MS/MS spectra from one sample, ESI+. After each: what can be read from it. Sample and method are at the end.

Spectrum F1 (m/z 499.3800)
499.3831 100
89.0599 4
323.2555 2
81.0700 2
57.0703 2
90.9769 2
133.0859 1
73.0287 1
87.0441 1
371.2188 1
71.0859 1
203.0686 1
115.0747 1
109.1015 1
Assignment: Small ions: 89.0599 C4H9O2+, 87.0441 C4H7O2+, 81.0700 C6H9+, 73.0287 C3H5O2+, 57.0703 C4H9+. Often a marker: 89.0599 (polyethylene glycol unit); isomers are possible. Observed at 5.5 min.

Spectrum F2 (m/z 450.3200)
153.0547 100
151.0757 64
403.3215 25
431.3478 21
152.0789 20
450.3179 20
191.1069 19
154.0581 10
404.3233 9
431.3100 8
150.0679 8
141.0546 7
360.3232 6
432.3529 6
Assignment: Best ion formula, uncertain: C24H45NNaO5+. This ion alone may not settle the call. Confidence 0.85. Observed at 5.5 min.

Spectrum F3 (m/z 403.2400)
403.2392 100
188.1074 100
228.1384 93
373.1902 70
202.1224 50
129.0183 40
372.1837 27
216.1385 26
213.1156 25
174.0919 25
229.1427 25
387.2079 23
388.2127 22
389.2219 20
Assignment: Not annotated. Observed at 5.5 min.

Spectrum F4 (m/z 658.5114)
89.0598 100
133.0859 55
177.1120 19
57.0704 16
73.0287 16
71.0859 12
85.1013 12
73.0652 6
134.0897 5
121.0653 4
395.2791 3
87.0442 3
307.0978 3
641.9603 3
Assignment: Fragments: 177.1120 C8H17O4+, 133.0859 C6H13O3+, 89.0598 C4H9O2+, 57.0704 C4H9+. Tentatively C13-Alcohol-10-ethoxylate, CCCCCCCCCCCCCOCCOCCOCCOCCOCCOCCOCCOCCOCCOCCO or a related isomer (C33H68O11, [M+NH4]+). Class: Organooxygen compounds. Confidence 0.52. Observed at 5.6 min.
Structure candidates for C33H68O11 [M+NH4]+, most likely first: C13-Alcohol-10-ethoxylate, CCCCCCCCCCCCCOCCOCCOCCOCCOCCOCCOCCOCCOCCOCCO (0.38) | CC(C)CCCCCCCCCCOCCOCCOCCOCCOCCOCCOCCOCCOCCOCCO (0.04) | none of these (0.58)

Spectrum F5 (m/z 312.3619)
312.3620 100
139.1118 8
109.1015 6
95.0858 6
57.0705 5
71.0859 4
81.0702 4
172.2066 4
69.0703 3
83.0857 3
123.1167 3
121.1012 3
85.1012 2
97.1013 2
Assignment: Best ion formula, uncertain: C21H46N+. This scan alone may not settle the call. Observed at 5.6 min.

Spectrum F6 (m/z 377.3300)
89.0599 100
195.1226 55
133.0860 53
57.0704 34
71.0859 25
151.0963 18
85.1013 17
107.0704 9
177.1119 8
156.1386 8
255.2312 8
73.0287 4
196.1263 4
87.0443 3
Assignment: Small ions: 107.0704 C4H11O3+, 89.0599 C4H9O2+, 85.1013 C6H13+, 71.0859 C5H11+, 57.0704 C4H9+. Often a marker: 89.0599 (polyethylene glycol unit); isomers are possible. Observed at 5.6 min.

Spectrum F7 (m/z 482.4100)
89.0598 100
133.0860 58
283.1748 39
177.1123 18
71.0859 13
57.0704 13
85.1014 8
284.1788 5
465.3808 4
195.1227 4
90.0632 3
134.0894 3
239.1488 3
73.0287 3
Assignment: Small ions: 89.0598 C4H9O2+, 85.1014 C6H13+, 71.0859 C5H11+, 57.0704 C4H9+. Often a marker: 89.0598 (polyethylene glycol unit); isomers are possible. Observed at 5.6 min.

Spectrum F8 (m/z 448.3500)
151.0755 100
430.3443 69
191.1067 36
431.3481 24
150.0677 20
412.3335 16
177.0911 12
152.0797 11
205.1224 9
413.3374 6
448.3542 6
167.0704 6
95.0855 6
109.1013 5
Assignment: Small ions: 109.1013 C8H13+, 95.0855 C7H11+. Observed at 5.6 min.

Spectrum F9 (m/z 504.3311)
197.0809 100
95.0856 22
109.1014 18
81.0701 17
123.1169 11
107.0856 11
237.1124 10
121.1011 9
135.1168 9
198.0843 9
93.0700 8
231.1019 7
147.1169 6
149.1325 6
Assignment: Peaks explained: 197.0809 C10H13O4+, 123.1169 C9H15+, 109.1014 C8H13+, 107.0856 C8H11+, 95.0856 C7H11+, 81.0701 C6H9+. Ion C29H46NO6+, likely [M+NH4]+ of C29H42O6; structure open. Confidence 0.89. Observed at 5.6 min.

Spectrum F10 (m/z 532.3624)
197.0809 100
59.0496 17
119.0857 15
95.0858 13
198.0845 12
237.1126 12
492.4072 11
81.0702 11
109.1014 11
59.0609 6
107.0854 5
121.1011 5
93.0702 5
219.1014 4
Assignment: Main product ions: 197.0809 C10H13O4+, 119.0857 C9H11+, 59.0496 C3H7O+. Ion C31H50NO6+, likely [M+NH4]+ of C31H46O6; structure open. Confidence 0.81. Observed at 5.6 min.

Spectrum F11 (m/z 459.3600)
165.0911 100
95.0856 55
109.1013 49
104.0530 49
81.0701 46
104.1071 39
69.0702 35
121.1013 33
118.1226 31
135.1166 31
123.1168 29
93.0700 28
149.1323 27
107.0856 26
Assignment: Ion C25H51N2O3S+, likely [M+H]+ of C25H50N2O3S; structure open. This scan alone may not settle the call. Confidence 0.72. Observed at 5.6 min.

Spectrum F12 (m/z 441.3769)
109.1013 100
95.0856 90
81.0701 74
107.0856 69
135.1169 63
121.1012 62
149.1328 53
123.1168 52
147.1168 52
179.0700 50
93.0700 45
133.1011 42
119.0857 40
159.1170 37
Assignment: Small ions: 135.1169 C10H15+, 109.1013 C8H13+, 107.0856 C8H11+, 95.0856 C7H11+, 81.0701 C6H9+. Observed at 5.6 min.

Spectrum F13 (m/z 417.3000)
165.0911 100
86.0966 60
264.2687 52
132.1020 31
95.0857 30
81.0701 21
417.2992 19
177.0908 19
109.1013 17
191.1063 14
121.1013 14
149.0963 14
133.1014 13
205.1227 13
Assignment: Small ions: 121.1013 C9H13+, 109.1013 C8H13+, 95.0857 C7H11+, 86.0966 C5H12N+, 81.0701 C6H9+. Often a marker: 86.0966 (leucine or isoleucine immonium); isomers are possible. Observed at 5.6 min.

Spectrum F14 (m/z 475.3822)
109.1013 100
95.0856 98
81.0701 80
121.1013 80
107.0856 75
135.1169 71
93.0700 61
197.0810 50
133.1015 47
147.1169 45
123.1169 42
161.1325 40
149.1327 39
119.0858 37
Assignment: Assigned ions: 135.1169 C10H15+, 121.1013 C9H13+, 109.1013 C8H13+, 107.0856 C8H11+, 95.0856 C7H11+, 81.0701 C6H9+. Ion C30H51O4+, likely [M+H]+ of C30H50O4; structure open. Confidence 0.79. Observed at 5.6 min.

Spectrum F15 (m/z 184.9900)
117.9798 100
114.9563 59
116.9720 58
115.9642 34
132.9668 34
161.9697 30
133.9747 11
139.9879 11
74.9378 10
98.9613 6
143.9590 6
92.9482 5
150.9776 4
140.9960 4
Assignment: Likely inorganic or metal-containing ion. Confidence 0.80. Observed at 5.6 min.

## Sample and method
Organism or sample type: Mus musculus
MS platform: Q Exactive
Preparation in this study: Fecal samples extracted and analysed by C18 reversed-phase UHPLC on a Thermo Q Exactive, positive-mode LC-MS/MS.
This injection: treatment: sleep disruption; medium: high-fat diet; time: before sleep disruption; material: feces; latitude and longitude as deposited: 42.06 N, 87.67 W; method: C18 RP UHPLC, Q Exactive, positive mode; strain: C57BL/6N
Title: ONR MouseStudy
Tags: Sleep Disruption
